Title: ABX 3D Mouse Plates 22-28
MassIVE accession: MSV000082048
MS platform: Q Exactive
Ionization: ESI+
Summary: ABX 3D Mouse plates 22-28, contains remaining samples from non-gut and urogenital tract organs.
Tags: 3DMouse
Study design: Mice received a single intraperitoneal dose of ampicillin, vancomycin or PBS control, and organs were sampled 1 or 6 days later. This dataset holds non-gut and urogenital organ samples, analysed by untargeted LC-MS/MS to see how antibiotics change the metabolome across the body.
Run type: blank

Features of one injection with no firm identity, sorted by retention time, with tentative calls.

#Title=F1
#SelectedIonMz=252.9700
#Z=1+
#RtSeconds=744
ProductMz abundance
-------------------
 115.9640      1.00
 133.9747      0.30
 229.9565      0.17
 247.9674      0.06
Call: Reads as inorganic or metal-containing ion. Estimated probability 0.80.

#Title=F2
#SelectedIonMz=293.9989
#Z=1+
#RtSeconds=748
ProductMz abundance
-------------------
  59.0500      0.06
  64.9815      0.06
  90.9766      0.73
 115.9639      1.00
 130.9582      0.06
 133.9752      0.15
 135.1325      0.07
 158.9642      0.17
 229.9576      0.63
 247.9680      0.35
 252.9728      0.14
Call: Reads as inorganic or metal-containing ion. Estimated probability 0.80.

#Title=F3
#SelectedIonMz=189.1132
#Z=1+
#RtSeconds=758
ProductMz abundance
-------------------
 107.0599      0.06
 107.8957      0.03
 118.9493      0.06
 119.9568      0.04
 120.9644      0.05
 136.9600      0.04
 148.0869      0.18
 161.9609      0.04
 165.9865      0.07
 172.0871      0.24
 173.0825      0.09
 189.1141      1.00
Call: The ion is C10H13N4+. A better scan would help confirm this. Estimated probability 0.98.
Peak assignments: 107.0599: C6H7N2+ loss of C4H6N2; 148.0869: C8H10N3+ loss of C2H3N; 172.0871: C10H10N3+ loss of NH3; 173.0825: C9H9N4+ loss of CH4; 189.1141: C10H13N4+ (precursor)

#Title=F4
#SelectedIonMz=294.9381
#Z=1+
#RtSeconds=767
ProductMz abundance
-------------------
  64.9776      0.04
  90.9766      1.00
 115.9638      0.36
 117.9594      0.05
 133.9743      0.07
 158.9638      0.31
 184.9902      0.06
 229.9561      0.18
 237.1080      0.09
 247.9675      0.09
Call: Reads as inorganic or metal-containing ion. Estimated probability 0.80.

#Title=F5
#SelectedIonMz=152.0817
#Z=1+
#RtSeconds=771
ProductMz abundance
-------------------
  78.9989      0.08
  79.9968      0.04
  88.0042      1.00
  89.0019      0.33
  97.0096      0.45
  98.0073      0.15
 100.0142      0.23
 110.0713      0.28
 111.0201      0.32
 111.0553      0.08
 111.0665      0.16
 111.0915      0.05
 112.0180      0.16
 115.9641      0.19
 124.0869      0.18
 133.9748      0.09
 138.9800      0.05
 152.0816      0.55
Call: Ion formula probably C7H10N3O+.

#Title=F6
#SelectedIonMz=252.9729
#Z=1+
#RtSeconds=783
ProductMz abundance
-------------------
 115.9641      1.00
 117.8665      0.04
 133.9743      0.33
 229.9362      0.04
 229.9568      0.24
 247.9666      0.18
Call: Reads as inorganic or metal-containing ion. Estimated probability 0.80.

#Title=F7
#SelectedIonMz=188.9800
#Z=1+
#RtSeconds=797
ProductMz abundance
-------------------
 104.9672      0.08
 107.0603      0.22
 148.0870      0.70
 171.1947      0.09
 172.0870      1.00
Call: No confident formula. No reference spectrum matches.

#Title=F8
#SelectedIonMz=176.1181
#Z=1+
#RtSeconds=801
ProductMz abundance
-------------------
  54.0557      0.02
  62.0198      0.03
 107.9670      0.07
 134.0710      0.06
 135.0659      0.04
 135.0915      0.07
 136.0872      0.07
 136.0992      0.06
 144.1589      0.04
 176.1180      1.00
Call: Ion formula probably C10H14N3+. Estimated probability 0.61.
Peak assignments: 134.0710: C7H8N3+ loss of C3H6; 135.0915: C8H11N2+ loss of C2H3N; 136.0872: C7H10N3+ loss of C3H4; 136.0992: C8H12N2+•; 176.1180: C10H14N3+ (precursor)

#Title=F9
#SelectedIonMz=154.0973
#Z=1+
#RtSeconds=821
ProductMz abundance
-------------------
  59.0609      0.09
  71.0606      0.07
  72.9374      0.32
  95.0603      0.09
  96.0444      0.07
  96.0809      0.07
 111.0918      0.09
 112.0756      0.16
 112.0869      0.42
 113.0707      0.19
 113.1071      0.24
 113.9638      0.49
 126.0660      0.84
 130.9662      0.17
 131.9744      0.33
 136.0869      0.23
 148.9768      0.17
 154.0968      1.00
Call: C7H12N3O+; most likely C7H11N3O as [M+H]+. No structure assigned. Estimated probability 0.82.
Candidates for C7H11N3O [M+H]+, with the chance of each: N-Acetylhistamine, CC(=O)NCCc1c[nH]cn1: 0.11; something else: 0.89
Peak assignments: 59.0609: C2H7N2+ loss of C5H5NO; 71.0606: C3H7N2+ loss of C4H5NO; 95.0603: C5H7N2+ loss of C2H5NO; 96.0444: C5H6NO+ loss of C2H6N2; 96.0809: C6H10N+ loss of CH2N2O; 111.0918: C6H11N2+ loss of HNCO; 112.0756: C6H10NO+ loss of CH2N2; 112.0869: C5H10N3+ loss of C2H2O; 113.0707: C5H9N2O+ loss of C2H3N; 126.0660: C5H8N3O+ loss of C2H4; 136.0869: C7H10N3+ loss of H2O; 154.0968: C7H12N3O+ (precursor)

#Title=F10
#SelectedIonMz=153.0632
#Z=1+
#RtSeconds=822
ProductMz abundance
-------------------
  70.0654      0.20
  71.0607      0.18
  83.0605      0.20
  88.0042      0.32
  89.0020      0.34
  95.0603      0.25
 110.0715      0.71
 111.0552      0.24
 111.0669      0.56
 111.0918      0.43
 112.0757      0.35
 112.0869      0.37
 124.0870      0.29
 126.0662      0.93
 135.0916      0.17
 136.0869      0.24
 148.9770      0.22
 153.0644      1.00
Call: No confident formula. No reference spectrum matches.

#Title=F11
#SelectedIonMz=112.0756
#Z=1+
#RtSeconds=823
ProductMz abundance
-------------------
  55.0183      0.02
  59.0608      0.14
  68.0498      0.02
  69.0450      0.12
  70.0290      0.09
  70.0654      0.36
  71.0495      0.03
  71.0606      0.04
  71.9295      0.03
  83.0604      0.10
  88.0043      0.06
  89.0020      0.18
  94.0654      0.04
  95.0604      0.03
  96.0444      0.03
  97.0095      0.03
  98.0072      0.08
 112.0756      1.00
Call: C6H10NO+; most likely C6H9NO as [M+H]+. No structure assigned.

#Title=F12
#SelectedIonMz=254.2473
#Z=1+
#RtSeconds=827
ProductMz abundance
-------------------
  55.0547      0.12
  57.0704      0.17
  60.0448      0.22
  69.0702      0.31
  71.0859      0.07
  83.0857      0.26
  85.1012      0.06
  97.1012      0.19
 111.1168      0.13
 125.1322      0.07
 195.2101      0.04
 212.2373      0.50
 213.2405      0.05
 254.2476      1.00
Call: C16H32NO+; most likely C16H31NO as [M+H]+. No structure assigned. Estimated probability 0.82.
Peak assignments: 55.0547: C4H7+; 57.0704: C4H9+; 60.0448: C2H6NO+; 69.0702: C5H9+; 71.0859: C5H11+; 83.0857: C6H11+; 85.1012: C6H13+; 97.1012: C7H13+; 111.1168: C8H15+; 125.1322: C9H17+; 195.2101: C14H27+ loss of C2H5NO; 212.2373: C14H30N+ loss of C2H2O; 254.2476: C16H32NO+ (precursor)

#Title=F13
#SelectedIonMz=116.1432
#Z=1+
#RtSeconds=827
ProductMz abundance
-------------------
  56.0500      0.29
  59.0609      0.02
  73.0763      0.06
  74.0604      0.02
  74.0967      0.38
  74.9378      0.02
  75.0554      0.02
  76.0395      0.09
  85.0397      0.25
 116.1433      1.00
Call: C7H18N+; most likely C7H17N as [M+H]+. No structure assigned.

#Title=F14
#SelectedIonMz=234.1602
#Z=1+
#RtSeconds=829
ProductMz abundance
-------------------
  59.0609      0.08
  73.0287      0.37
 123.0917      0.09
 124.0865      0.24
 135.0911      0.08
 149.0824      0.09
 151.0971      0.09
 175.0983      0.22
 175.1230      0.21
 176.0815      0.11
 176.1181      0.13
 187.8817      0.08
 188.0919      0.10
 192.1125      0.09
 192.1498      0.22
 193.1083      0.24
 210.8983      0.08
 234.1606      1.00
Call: Mass differences fit C2H2O to 192.1498, C3H6 to 192.1125. No confident formula. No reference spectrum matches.

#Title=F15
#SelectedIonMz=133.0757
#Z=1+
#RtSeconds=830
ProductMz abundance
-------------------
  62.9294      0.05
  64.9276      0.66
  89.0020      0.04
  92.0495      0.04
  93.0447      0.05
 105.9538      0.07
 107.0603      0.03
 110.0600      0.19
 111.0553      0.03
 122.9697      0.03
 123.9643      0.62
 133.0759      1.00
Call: No confident formula. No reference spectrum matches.

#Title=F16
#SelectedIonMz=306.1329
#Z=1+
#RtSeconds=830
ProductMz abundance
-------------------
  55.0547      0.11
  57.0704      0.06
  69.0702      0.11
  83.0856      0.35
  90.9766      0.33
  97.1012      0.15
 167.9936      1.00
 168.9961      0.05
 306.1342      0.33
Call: Ion formula probably C17H24NS2+. Estimated probability 0.51.
Peak assignments: 55.0547: C4H7+; 57.0704: C4H9+; 69.0702: C5H9+; 83.0856: C6H11+; 97.1012: C7H13+; 167.9936: C7H6NS2+; 306.1342: C17H24NS2+ (precursor)

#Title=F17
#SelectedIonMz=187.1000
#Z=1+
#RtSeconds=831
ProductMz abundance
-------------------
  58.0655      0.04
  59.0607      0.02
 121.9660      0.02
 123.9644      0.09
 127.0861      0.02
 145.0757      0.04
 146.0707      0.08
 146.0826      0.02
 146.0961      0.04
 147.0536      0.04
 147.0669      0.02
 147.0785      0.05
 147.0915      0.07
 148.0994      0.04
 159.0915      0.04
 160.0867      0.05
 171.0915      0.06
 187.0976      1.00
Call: Ion formula probably C10H11N4+.

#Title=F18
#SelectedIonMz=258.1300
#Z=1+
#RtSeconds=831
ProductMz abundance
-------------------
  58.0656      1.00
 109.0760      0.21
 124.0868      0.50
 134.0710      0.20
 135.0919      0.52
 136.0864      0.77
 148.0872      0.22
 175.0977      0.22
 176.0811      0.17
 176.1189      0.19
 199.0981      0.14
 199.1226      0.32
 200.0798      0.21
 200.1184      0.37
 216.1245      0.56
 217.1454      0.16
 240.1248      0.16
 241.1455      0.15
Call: No confident formula. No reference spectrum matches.

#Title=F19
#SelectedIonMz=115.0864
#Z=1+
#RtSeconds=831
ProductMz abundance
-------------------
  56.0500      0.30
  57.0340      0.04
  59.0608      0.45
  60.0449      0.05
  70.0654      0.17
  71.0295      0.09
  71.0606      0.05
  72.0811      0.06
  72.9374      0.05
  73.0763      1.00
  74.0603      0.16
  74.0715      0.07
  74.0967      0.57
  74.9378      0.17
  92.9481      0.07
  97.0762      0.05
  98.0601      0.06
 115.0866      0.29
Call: C5H11N2O+; most likely C5H10N2O as [M+H]+. No structure assigned. Estimated probability 0.71.
Peak assignments: 56.0500: C3H6N+ loss of C2H5NO; 57.0340: C3H5O+ loss of C2H6N2; 59.0608: C2H7N2+ loss of C3H4O; 60.0449: C2H6NO+ loss of C3H5N; 70.0654: C4H8N+ loss of CH3NO; 71.0606: C3H7N2+ loss of C2H4O; 72.0811: C4H10N+ loss of HNCO; 73.0763: C3H9N2+ loss of C2H2O; 74.0603: C3H8NO+ loss of C2H3N; 97.0762: C5H9N2+ loss of H2O; 98.0601: C5H8NO+ loss of NH3; 115.0866: C5H11N2O+ (precursor)

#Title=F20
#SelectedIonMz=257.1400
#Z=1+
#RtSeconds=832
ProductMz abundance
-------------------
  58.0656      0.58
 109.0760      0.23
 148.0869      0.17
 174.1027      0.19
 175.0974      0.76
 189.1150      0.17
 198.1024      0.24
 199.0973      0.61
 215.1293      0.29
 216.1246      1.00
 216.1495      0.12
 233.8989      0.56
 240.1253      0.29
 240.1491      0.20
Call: Mass differences fit C2H2O to 215.1293. No confident formula. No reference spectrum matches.

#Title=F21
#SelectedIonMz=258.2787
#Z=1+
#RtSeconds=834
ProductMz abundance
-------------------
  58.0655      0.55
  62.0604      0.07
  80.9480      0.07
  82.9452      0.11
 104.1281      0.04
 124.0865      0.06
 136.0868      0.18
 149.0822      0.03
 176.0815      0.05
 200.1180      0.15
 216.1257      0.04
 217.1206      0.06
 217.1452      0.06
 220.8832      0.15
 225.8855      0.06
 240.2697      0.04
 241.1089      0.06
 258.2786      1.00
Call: Ion formula probably C16H36NO+.

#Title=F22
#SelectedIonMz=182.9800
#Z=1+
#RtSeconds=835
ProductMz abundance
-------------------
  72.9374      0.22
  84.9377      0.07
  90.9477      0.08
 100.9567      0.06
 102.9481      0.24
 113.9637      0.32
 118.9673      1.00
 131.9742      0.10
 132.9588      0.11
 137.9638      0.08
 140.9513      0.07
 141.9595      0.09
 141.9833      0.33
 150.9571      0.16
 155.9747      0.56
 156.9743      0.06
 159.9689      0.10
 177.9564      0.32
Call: Reads as inorganic or metal-containing ion. Estimated probability 0.80.

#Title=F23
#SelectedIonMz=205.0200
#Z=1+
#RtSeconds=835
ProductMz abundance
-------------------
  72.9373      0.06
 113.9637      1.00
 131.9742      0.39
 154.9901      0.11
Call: Reads as inorganic or metal-containing ion. Estimated probability 0.80.

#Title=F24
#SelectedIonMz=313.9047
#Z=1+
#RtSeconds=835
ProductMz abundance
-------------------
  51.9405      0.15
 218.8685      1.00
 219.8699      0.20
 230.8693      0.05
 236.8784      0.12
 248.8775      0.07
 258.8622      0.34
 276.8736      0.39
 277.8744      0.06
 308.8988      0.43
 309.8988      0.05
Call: Reads as inorganic or metal-containing ion. Estimated probability 0.80.

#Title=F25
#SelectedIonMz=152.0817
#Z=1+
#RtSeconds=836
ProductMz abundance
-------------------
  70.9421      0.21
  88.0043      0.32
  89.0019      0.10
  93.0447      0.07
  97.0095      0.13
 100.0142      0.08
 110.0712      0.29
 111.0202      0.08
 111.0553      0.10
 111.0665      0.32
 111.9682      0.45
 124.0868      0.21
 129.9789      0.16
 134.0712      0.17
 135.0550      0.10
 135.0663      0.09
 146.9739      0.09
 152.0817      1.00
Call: Ion formula probably C7H10N3O+.
